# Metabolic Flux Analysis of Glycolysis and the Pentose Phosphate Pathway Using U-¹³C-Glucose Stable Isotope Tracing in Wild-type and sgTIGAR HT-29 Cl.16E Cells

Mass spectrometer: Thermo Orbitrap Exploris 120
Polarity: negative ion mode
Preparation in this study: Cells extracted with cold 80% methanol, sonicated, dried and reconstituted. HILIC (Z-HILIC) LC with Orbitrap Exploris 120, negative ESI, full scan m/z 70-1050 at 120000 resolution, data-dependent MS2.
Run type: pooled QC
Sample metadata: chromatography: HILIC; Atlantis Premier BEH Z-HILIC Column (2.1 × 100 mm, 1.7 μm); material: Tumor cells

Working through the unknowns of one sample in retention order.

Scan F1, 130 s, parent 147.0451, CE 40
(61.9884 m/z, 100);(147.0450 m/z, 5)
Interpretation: Tentative composition C9H7O2-. This scan alone may not settle the call. Some main peaks are unassigned, so the spectrum may be mixed. The spectrum may be mixed.

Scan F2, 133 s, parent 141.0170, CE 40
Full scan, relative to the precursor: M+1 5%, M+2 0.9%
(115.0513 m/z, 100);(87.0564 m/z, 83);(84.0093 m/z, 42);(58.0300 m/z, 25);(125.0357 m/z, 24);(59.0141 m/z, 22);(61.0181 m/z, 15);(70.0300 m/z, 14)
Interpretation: Low-mass fragments fit 84.0093 C3H2NO2-, 59.0141 C2H3O2-.

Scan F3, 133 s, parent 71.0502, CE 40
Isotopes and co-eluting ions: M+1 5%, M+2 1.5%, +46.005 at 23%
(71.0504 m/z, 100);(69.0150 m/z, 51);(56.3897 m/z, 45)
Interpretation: Ion formula C4H7O-; adduct and structure open. May be an in-source fragment.

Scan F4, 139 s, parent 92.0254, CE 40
(92.0255 m/z, 100) = precursor;(65.0145 m/z, 73) = C3HN2- loss of HCN;(66.0098 m/z, 30);(53.6732 m/z, 7);(68.3595 m/z, 7);(78.1777 m/z, 6);(87.6584 m/z, 6);(53.2606 m/z, 6)
Interpretation: Likely formula C4H3N3 ([M-H]-, ion C4H2N3-). Confidence 0.99.

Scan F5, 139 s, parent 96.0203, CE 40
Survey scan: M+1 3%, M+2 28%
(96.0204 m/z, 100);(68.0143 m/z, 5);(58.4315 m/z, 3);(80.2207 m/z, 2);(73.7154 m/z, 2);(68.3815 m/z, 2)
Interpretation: Ion formula C3H2N3O-; adduct and structure open. This scan alone may not settle the call.

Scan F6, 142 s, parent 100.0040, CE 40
(72.0092 m/z, 100) = C2H2NO2- loss of CO;(72.9934 m/z, 42) = C2HO3- loss of HCN;(100.0042 m/z, 39) = precursor
Interpretation: Tentative composition C3H2NO3-. Confidence 0.56.

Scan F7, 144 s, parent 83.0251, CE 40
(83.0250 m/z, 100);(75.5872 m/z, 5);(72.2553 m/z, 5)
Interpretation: Tentative composition C3H3N2O-. Another ion of the same compound would help confirm this.

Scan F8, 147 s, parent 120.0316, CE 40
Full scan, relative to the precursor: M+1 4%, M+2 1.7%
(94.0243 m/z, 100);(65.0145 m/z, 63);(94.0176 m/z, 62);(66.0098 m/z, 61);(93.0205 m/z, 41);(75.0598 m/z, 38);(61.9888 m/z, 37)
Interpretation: Tentative composition C4H2N5-. Some main peaks are unassigned, so the spectrum may be mixed.

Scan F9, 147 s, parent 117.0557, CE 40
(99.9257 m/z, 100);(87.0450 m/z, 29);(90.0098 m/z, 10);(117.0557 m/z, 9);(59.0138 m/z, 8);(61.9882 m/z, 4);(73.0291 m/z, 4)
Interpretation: Ion formula C5H9O3-; adduct and structure open. The spectrum may be mixed.

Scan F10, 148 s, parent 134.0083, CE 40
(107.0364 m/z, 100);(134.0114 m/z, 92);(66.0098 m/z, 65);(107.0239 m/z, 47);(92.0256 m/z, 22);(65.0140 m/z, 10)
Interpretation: Not annotated. The spectrum may be mixed.

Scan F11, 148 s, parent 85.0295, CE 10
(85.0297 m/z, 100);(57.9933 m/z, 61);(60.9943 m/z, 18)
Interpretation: Ion formula C4H5O2-; adduct and structure open. May be an in-source fragment. The spectrum may be mixed.

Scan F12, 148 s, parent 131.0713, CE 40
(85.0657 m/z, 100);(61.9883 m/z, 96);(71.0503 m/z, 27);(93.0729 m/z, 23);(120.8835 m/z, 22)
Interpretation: Ion formula C6H11O3-; adduct and structure open. The spectrum may be mixed.

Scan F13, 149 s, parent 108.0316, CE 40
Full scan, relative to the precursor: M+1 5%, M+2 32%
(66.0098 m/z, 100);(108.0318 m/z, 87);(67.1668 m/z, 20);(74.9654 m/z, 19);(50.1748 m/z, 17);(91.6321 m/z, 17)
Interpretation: Likely formula C3H3N5 ([M-H]-, ion C3H2N5-). Confidence 0.94.

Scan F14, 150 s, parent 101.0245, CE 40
(59.0140 m/z, 100) = C2H3O2- loss of C2H2O;(76.8970 m/z, 54)
Interpretation: Ion formula C4H5O3-; adduct and structure open. This scan alone may not settle the call. Confidence 0.96. The spectrum may be mixed.

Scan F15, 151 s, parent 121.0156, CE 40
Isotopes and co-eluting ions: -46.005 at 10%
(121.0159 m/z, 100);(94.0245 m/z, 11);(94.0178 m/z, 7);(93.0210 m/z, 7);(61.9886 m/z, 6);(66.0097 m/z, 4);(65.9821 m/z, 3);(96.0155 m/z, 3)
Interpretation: Tentative composition C4HN4O-.

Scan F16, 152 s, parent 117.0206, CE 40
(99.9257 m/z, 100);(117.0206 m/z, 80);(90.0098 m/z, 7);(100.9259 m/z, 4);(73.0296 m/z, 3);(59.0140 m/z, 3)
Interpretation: Reads as inorganic or metal-containing ion. Confidence 0.80. The spectrum may be mixed.

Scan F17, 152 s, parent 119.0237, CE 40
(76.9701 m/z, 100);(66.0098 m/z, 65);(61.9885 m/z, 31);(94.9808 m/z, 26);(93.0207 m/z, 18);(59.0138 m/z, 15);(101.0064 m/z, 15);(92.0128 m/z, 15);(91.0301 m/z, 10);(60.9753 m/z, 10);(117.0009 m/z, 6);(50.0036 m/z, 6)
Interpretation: Low-mass fragments fit 91.0301 C5H3N2-, 59.0138 C2H3O2-. The spectrum may be mixed.

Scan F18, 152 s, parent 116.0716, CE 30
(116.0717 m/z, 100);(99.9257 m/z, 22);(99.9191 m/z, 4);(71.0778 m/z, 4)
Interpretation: Ion formula C5H10NO2-; adduct and structure open. The spectrum may be mixed.

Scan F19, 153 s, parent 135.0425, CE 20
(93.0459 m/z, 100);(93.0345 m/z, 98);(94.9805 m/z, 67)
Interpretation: Tentative composition C4H3N6-. Some main peaks are unassigned, so the spectrum may be mixed. The spectrum may be mixed.

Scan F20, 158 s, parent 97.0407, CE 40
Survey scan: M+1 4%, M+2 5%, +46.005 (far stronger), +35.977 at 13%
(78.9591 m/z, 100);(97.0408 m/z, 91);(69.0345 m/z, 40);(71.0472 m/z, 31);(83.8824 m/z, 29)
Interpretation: Ion formula C4H5N2O-; adduct and structure open. Another ion of the same compound would help confirm this.

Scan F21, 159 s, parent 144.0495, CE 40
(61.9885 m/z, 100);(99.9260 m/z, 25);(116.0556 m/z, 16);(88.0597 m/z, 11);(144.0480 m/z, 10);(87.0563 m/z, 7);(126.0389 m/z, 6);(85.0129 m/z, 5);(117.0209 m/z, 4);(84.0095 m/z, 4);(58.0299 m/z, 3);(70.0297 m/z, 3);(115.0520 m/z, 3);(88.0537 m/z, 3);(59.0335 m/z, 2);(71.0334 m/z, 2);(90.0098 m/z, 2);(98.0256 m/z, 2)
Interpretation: Tentative composition C5H7N2O3-. The selected precursor is its M+1 isotope peak. Confidence 0.70. The spectrum may be mixed.

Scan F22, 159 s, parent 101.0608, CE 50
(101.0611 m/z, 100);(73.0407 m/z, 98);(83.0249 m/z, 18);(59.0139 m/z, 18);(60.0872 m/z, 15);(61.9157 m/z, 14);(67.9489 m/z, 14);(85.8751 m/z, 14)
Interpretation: Likely formula C5H10O2 ([M-H]-, ion C5H9O2-). The spectrum may be mixed.

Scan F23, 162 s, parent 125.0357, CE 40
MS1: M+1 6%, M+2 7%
(59.0140 m/z, 100) = C2H3O2- loss of C3H2N2;(125.0360 m/z, 50) = precursor;(97.0401 m/z, 25) = C4H5N2O- loss of CO;(51.9907 m/z, 18)
Interpretation: Likely formula C5H6N2O2 ([M-H]-, ion C5H5N2O2-). Confidence 0.87.

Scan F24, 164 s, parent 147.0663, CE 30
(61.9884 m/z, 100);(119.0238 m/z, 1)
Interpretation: Tentative composition C6H11O4-. Another ion of the same compound would help confirm this. Some main peaks are unassigned, so the spectrum may be mixed. The spectrum may be mixed.

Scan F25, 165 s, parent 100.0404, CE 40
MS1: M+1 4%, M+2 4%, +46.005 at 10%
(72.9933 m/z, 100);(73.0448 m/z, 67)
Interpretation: Tentative composition C4H6NO2-. Another ion of the same compound would help confirm this.
